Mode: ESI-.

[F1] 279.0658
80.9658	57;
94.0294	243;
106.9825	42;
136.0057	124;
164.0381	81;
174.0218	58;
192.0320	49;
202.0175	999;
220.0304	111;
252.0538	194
Tentative composition C9H15N2O6S-. It comes off at 2.0 min. Energy setting: 30.
Annotated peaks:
  80.9658: HO3S-
  94.0294: C5H4NO-
  106.9825: C2H3O3S-
  164.0381: C5H10NO3S-
  174.0218: C6H8NO3S-
  202.0175: C7H8NO4S- loss of C2H7NO2
  220.0304: C7H10NO5S- loss of C2H5NO
  252.0538: C8H14NO6S- loss of HCN

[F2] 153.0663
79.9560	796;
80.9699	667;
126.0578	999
Tentative composition C7H9N2O2-. Some main peaks are unassigned, so the spectrum may be mixed. It comes off at 2.0 min. Energy setting: 30.

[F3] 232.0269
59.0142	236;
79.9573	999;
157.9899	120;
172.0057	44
Tentative composition C8H10NO5S-. This ion alone may not settle the call. It comes off at 2.0 min. Energy setting: 30.
Annotated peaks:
  59.0142: C2H3O2-
  157.9899: C5H4NO3S- loss of C3H6O2
  172.0057: C6H6NO3S- loss of C2H4O2

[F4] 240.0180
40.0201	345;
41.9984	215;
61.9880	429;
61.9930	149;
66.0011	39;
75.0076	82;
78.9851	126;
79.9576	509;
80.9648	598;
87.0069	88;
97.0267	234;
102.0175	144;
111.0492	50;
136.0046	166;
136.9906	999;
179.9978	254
Tentative formulas, best first: C6H10NO7S- (81% of fragment height). Assuming C6H10NO7S-: fragments: 179.9978 C4H6NO5S-, 136.9906 C3H5O4S-, 87.0069 C3H3O3-, 80.9648 HO3S-, 78.9851 CH3O2S-, 75.0076 C2H3O3-, 41.9984 CNO-, 40.0201 C2H2N-. Neutral losses: C2H4O2 to 179.9978. It comes off at 2.1 min. Energy setting: 30.

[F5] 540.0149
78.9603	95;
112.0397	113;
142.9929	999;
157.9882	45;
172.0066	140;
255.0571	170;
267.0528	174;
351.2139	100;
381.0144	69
Tentatively Acid fuschin, CC1=CC(=C(c2ccc(N)c(S(=O)(=O)O)c2)c2ccc(N)c(S(=O)(=O)O)c2)C=C(S(=O)(=O)O)C1=N (C20H19N3O9S3, [M-H]-). A better scan would help confirm this. The spectrum may be mixed. It comes off at 2.1 min. Energy setting: 30.
Annotated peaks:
  112.0397: C5H6NO2-
  142.9929: C4H3N2O2S-
  172.0066: C6H6NO3S-
Possible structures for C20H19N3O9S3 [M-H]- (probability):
  0.59 Acid fuschin, CC1=CC(=C(c2ccc(N)c(S(=O)(=O)O)c2)c2ccc(N)c(S(=O)(=O)O)c2)C=C(S(=O)(=O)O)C1=N
  0.41 other

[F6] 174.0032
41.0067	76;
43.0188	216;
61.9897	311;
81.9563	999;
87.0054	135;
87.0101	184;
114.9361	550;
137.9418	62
Likely inorganic or metal-containing ion. It comes off at 2.1 min. Energy setting: 30.

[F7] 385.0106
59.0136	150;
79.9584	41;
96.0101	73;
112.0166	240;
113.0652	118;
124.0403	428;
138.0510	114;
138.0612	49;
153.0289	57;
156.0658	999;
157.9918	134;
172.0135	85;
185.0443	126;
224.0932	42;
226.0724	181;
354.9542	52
By mass alone: 96.0101 C4H2NO2-, 59.0136 C2H3O2-. The spectrum may be mixed. It comes off at 2.1 min. Energy setting: 30.

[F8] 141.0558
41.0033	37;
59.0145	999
Ion C7H9O3-, likely [M-H]- of C7H10O3; structure open. The spectrum may be mixed. It comes off at 2.1 min. Energy setting: 30.
Annotated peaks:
  59.0145: C2H3O2- loss of C5H6O

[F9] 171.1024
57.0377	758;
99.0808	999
Composition C9H15O3-; not identified further. A better scan would help confirm this. It comes off at 2.1 min. Energy setting: 30.
Annotated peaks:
  99.0808: C6H11O- loss of C3H4O2

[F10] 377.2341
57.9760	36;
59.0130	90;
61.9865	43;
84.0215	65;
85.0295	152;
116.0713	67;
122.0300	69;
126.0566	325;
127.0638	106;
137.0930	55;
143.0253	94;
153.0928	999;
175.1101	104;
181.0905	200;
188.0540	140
Tentative composition C22H33O5-. A better scan would help confirm this. It comes off at 2.2 min. Energy setting: 30.
Annotated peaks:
  59.0130: C2H3O2-
  85.0295: C4H5O2-
  153.0928: C9H13O2-

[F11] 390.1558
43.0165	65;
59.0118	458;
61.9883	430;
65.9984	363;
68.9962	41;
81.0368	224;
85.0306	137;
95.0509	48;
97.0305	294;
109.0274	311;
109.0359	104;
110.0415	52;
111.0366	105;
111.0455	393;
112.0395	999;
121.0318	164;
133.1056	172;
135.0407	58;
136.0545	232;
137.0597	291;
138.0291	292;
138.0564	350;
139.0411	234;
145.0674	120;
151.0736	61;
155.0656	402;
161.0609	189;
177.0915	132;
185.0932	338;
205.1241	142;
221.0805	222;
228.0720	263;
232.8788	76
Composition C20H24NO7-; not identified further. A better scan would help confirm this. It comes off at 2.2 min. Energy setting: 30.
Annotated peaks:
  65.9984: C3NO-
  85.0306: C4H5O2-
  95.0509: C6H7O-
  97.0305: C5H5O2-
  111.0455: C6H7O2-
  112.0395: C5H6NO2-
  137.0597: C8H9O2-
  138.0564: C7H8NO2-
  139.0411: C7H7O3-
  145.0674: C10H9O-
  161.0609: C10H9O2-
  177.0915: C11H13O2-
  205.1241: C13H17O2-
  221.0805: C12H13O4-

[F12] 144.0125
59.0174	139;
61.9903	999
Tentative composition C5H6NO2S-. This ion alone may not settle the call. Some main peaks are unassigned, so the spectrum may be mixed. It comes off at 2.2 min. Energy setting: 30.

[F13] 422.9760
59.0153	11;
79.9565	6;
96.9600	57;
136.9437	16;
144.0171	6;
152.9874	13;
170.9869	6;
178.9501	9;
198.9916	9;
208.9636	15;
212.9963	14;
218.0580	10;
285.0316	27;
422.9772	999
Likely inorganic or metal-containing ion. It comes off at 2.2 min. Energy setting: 30.

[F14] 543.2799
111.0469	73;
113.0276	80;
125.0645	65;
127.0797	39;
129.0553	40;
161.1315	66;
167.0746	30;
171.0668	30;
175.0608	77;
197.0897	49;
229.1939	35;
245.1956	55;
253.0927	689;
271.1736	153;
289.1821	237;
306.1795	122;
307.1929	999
Tentative composition C27H43O11-. It comes off at 2.2 min. Energy setting: 30.
Annotated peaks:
  111.0469: C6H7O2-
  175.0608: C7H11O5-
  253.0927: C9H17O8-
  289.1821: C18H25O3-
  307.1929: C18H27O4-

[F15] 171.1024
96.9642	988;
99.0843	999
Composition C9H15O3-; not identified further. A better scan would help confirm this. Some main peaks are unassigned, so the spectrum may be mixed. It comes off at 2.2 min. Energy setting: 30.

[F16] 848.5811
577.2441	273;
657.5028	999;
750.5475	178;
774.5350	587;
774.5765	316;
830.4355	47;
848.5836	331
Tentative composition C46H84NNaO9P-. This ion alone may not settle the call. The spectrum may be mixed. It comes off at 2.2 min. Energy setting: 30.
Annotated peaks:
  774.5765: C44H82NNaO6P- loss of C2H2O3
  848.5836: precursor

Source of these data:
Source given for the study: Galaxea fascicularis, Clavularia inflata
Instrument: ABI Sciex 6600 TripleTOF
Treatment: control (27 °C)
Time: 72 h
Material: whole coral holobiont
Method: HILIC, negative mode
Sample: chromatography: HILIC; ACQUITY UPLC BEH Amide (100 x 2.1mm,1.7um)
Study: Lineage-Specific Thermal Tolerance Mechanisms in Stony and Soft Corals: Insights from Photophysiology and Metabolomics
